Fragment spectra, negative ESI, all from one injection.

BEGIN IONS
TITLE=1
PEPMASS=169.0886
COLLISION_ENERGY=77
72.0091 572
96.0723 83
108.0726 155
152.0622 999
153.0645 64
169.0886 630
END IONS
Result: Losses from the precursor: NH3 to 152.0622. Elutes at 5.0 min.

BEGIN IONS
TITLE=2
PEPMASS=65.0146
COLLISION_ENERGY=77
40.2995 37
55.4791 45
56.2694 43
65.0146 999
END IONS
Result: Tentative composition C3HN2-. This scan alone may not settle the call. Elutes at 5.0 min.

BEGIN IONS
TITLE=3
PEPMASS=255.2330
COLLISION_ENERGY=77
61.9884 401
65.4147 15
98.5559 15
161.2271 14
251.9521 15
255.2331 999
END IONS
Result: The ion is C16H31O2-. This scan alone may not settle the call. Elutes at 5.0 min.

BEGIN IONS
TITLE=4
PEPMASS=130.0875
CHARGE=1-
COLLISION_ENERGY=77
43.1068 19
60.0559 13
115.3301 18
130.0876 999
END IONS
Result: The ion is C6H12NO2-. This scan alone may not settle the call. Elutes at 5.0 min.

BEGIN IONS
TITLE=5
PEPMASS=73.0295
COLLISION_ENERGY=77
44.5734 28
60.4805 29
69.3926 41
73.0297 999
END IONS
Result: The ion is C3H5O2-. This scan alone may not settle the call. Elutes at 5.0 min.

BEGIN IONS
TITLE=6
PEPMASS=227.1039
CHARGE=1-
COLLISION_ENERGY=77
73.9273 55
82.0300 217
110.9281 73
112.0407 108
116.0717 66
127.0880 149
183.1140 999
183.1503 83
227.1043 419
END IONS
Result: Likely Pyroglutamylvaline, CC(C)C(NC(=O)C1CCC(=O)N1)C(=O)O or a close isomer (C10H16N2O4, [M-H]-). Class: Carboxylic acids and derivatives. Confidence 0.84. Elutes at 5.0 min.
Fragment ions: 82.0300 = C4H4NO- | 112.0407 = C5H6NO2- | 116.0717 = C5H10NO2- | 127.0880 = C6H11N2O- | 183.1140 = C9H15N2O2- (loss of CO2) | 227.1043 = C10H15N2O4- (precursor)
Chance of each structure for C10H16N2O4 [M-H]-: Pyroglutamylvaline, CC(C)C(NC(=O)C1CCC(=O)N1)C(=O)O (0.84) | 2-[(5-oxopyrrolidine-2-carbonyl)amino]pentanoic acid, CCCC(NC(=O)C1CCC(=O)N1)C(=O)O (0.04) | other (0.12)

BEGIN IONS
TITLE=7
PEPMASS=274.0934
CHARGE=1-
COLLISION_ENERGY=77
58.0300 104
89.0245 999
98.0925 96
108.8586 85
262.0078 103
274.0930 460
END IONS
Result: Ion C11H16NO7-, likely [M-H]- of C11H17NO7; structure open. Confidence 0.89. Elutes at 5.0 min.
Fragment ions: 58.0300 = C2H4NO- | 89.0245 = C3H5O3- | 274.0930 = C11H16NO7- (precursor)
Chance of each structure for C11H17NO7 [M-H]-: CC(O)=NC1C2OCC(O2)C(O)C1OC(C)C(=O)O (0.48) | CC(=O)NC1C2COC(O2)C(O)C1OC(C)C(=O)O (0.15) | 1-(2-nitrocyclohexa-2,4-dien-1-yl)pentane-1,2,3,4,5-pentol, O=[N+]([O-])C1=CC=CCC1C(O)C(O)C(O)C(O)CO (0.03) | other (0.34)

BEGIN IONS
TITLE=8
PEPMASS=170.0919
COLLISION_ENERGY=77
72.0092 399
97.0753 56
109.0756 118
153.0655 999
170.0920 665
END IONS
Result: Losses from the precursor: NH3 to 153.0655. Elutes at 5.0 min.

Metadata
Acquired on: Thermo Orbitrap Exploris 240
Run type: pooled QC
Run details: material: Bacterial cells
Study: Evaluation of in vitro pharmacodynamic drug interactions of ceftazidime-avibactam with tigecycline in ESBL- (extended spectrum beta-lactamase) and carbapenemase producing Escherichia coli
